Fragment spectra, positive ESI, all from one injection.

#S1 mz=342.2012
* 70.066/27 = C4H8N+
* 72.081/46 = C4H10N+
* 84.045/12 = C4H6NO+
* 86.097/100 = C5H12N+
* 116.071/17 = C5H10NO2+
* 118.086/28 = C5H12NO2+
* 132.102/83 = C6H14NO2+
* 138.091/3
* 155.118/4
* 183.113/47 = C9H15N2O2+ (C7H13NO3 lost)
* 197.129/11 = C10H17N2O2+ (C6H11NO3 lost)
* 211.108/5 = C10H15N2O3+ (C6H13NO2 lost)
Result: Likely formula C16H27N3O5 ([M+H]+, ion C16H28N3O5+). Class: Carboxylic acids and derivatives. Estimated probability 0.82. tR 362 s.
Possible structures for C16H27N3O5 [M+H]+ (probability): CC(C)CC(NC(=O)C(NC(=O)C1CCC(=O)N1)C(C)C)C(=O)O (in silico), p=0.09; CCC(C)C(NC(=O)C(NC(=O)C1CCC(=O)N1)C(C)C)C(=O)O (in silico), p=0.04; none of these, p=0.87

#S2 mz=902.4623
* 70.066/88 = C4H8N+
* 86.097/10 = C5H12N+
* 120.081/49 = C8H10N+
* 125.071/3
* 167.082/15 = C8H11N2O2+
* 183.149/4 = C10H19N2O+
* 184.108/10 = C8H14N3O2+
* 195.077/9 = C9H11N2O3+
* 201.124/5 = C9H17N2O3+
* 207.113/3
* 212.103/43 = C9H14N3O3+
* 217.097/5 = C12H13N2O2+
* 217.133/3
* 229.155/100 = C11H21N2O3+
* 235.108/3
* 309.145/4
* 332.124/7 = C16H18N3O5+
* 350.134/9 = C16H20N3O6+
* 440.251/13
Result: [M+H]+ of C42H63N9O13; a weak lead is CCC(C)C(NC(=O)C1CCCN1C(=O)C(CC(N)=O)NC(=O)C1CCCN1C(=O)C(NC(=O)C(CC(=O)O)NC(=O)C(CO)NC(=O)C(N)Cc1ccccc1)C(C)CC)C(=O)O or something close to it. Class: Peptidomimetics. Estimated probability 0.51. tR 363 s.
Possible structures for C42H63N9O13 [M+H]+ (probability): CCC(C)C(NC(=O)C1CCCN1C(=O)C(CC(N)=O)NC(=O)C1CCCN1C(=O)C(NC(=O)C(CC(=O)O)NC(=O)C(CO)NC(=O)C(N)Cc1ccccc1)C(C)CC)C(=O)O, p=0.28; CCC(C)C(NC(=O)C(CC(=O)O)NC(=O)C(CO)NC(=O)C(N)Cc1ccccc1)C(=O)N1CCCC1C(=O)NC(CC(N)=O)C(=O)N1CCCC1C(=O)NC(CC(C)C)C(=O)O (in silico), p=0.03; none of these, p=0.69

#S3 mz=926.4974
* 70.066/100 = C4H8N+
* 72.081/16 = C4H10N+
* 86.097/6 = C5H12N+
* 98.060/14 = C5H8NO+
* 120.081/22 = C8H10N+
* 126.055/10 = C6H8NO2+
* 148.062/4
* 169.134/19 = C9H17N2O+
* 197.128/15 = C10H17N2O2+
* 209.093/4 = C10H13N2O3+
* 217.134/17 = C13H17N2O+
* 229.157/3
* 245.113/8
* 245.131/6
* 342.181/5 = C19H24N3O3+
Result: [M+H]+ of C45H67N9O12; a weak lead is CCC(C)C(NC(=O)C(Cc1ccccc1)NC(=O)C1CCCN1C(=O)C1CCCN1C(=O)C(N)C(C)C)C(=O)NC(CCC(N)=O)C(=O)N1CCCC1C(=O)NC(CCC(=O)O)C(=O)O or something close to it. Estimated probability 0.52. tR 367 s.
Possible structures for C45H67N9O12 [M+H]+ (probability): CCC(C)C(NC(=O)C(Cc1ccccc1)NC(=O)C1CCCN1C(=O)C1CCCN1C(=O)C(N)C(C)C)C(=O)NC(CCC(N)=O)C(=O)N1CCCC1C(=O)NC(CCC(=O)O)C(=O)O, p=0.15; CC(C)CC(NC(=O)C(Cc1ccccc1)NC(=O)C1CCCN1C(=O)C1CCCN1C(=O)C(N)C(C)C)C(=O)NC(CCC(N)=O)C(=O)N1CCCC1C(=O)NC(CCC(=O)O)C(=O)O (in silico), p=0.04; none of these, p=0.81

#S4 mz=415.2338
* 70.066/100 = C4H8N+
* 72.081/22 = C4H10N+
* 86.097/18 = C5H12N+
* 118.087/5 = C5H12NO2+
* 119.086/49 = C9H11+
* 120.081/9 = C8H10N+
* 141.102/5 = C7H13N2O+
* 143.118/19 = C7H15N2O+
* 169.097/4 = C8H13N2O2+
* 171.113/12 = C8H15N2O2+
* 217.134/33 = C13H17N2O+ (C9H14N2O3 lost)
* 245.129/8 = C14H17N2O2+ (C8H14N2O2 lost)
* 268.166/7 = C13H22N3O3+ (C9H9NO lost)
Result: Likely formula C22H30N4O4 ([M+H]+, ion C22H31N4O4+). Class: Carboxylic acids and derivatives. This scan alone may not settle the call. Estimated probability 0.90. tR 367 s.
Possible structures for C22H30N4O4 [M+H]+ (probability): CC1NC(=O)C(C(C)C)NC(=O)C(Cc2ccccc2)NC(=O)C2CCCN2C1=O (in silico), p=0.06; CC1NC(=O)C2CCCN2C(=O)C(Cc2ccccc2)NC(=O)C(C(C)C)NC1=O (in silico), p=0.06; none of these, p=0.88

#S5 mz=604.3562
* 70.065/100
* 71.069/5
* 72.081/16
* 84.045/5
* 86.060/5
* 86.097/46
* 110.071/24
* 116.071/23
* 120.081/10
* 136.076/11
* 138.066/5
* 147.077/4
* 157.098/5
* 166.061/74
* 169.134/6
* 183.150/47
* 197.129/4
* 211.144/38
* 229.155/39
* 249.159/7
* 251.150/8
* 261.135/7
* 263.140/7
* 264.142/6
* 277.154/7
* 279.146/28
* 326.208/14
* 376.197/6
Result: By mass alone: 169.134 C9H17N2O+, 138.066 C6H8N3O+, 136.076 C8H10NO+, 120.081 C8H10N+, 116.071 C5H10NO2+, 110.071 C5H8N3+, 86.097 C5H12N+, 86.060 C4H8NO+, 72.081 C4H10N+, 70.065 C4H8N+. Possible markers: 110.071 (histidine immonium), 86.097 (leucine or isoleucine immonium), 70.065 (proline immonium). No formula scored well. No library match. tR 369 s.

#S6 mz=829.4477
* 70.066/100 = C4H8N+
* 72.081/7 = C4H10N+
* 84.081/3
* 86.097/13 = C5H12N+
* 115.087/5 = C5H11N2O+
* 120.081/13 = C8H10N+
* 141.102/13 = C7H13N2O+
* 143.118/12 = C7H15N2O+
* 153.103/4 = C8H13N2O+
* 167.050/4
* 169.098/13 = C8H13N2O2+
* 171.113/9 = C8H15N2O2+
* 181.098/3
* 183.113/3
* 199.108/27 = C9H15N2O3+
* 217.134/25 = C13H17N2O+
* 227.103/35 = C10H15N2O4+
* 229.119/18 = C10H17N2O4+
* 245.129/7 = C14H17N2O2+
* 296.161/7
* 316.167/5 = C17H22N3O3+
* 344.182/34
* 458.270/3
* 505.677/3
* 674.520/3
Result: Tentative composition C40H61N8O11+. Estimated probability 0.53. tR 369 s.

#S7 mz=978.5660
* 70.066/99 = C4H8N+
* 71.069/4
* 86.097/8 = C5H12N+
* 115.087/16 = C5H11N2O+
* 126.055/8 = C6H8NO2+
* 162.901/4
* 198.124/9 = C9H16N3O2+
* 200.141/5
* 226.119/46 = C10H16N3O3+
* 229.155/61 = C11H21N2O3+
* 231.097/4 = C9H15N2O5+
* 240.741/4
* 243.110/8
* 271.255/4
* 277.787/4
* 281.013/4
* 317.962/4
* 323.136/5
* 326.208/100
* 326.246/8
* 340.161/27 = C13H26NO9+
* 393.727/4
* 453.250/6
* 759.581/4
Result: Tentative composition C45H76N11O13+. Estimated probability 0.59. tR 370 s.

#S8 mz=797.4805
* 70.066/100 = C4H8N+
* 72.081/11 = C4H10N+
* 84.045/23 = C4H6NO+
* 86.097/24 = C5H12N+
* 101.071/39 = C4H9N2O+
* 102.055/6 = C4H8NO2+
* 115.087/20 = C5H11N2O+
* 120.081/5 = C8H10N+
* 169.134/20 = C9H17N2O+
* 183.149/3
* 197.129/17 = C10H17N2O2+
* 198.124/10 = C9H16N3O2+
* 214.155/5 = C10H20N3O2+
* 215.140/7 = C10H19N2O3+
* 225.124/4
* 226.119/46 = C10H16N3O3+
* 243.135/4
* 307.176/4
* 325.188/7
* 339.204/7
* 468.245/3
Result: Likely formula C37H64N8O11 ([M+H]+, ion C37H65N8O11+). Estimated probability 0.86. tR 371 s.

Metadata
Source given for the study: 818|Bacteroides thetaiotaomicron
Acquired on: Q Exactive
Sample: extract: C18 SPE, methanol-water (1:1); treatment: Beef extract; medium: PSB; method: C18 reverse phase, positive mode, Q Exactive; time: 72 h
Title: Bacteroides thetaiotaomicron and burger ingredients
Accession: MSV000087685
